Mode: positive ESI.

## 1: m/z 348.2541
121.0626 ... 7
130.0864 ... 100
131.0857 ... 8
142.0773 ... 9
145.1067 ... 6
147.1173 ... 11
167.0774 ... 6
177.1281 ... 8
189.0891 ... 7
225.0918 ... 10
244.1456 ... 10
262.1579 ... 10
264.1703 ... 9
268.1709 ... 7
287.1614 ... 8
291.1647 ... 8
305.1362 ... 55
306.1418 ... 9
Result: Ion formula probably C21H34NO3+. Retention 3.3 min.
Peaks: m/z 130.0864 C6H12NO2+ | m/z 131.0857 C10H11+ | m/z 147.1173 C11H15+ | m/z 177.1281 C12H17O+ | m/z 189.0891 C12H13O2+ | m/z 268.1709 C18H22NO+

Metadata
Sample origin: Cyanobacteria
Acquired on: maXis
Preparation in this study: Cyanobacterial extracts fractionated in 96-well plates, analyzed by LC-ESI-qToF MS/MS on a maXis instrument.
Sample: method: LC-ESI-qToF MS/MS, maXis
Study: Cyanobacteria
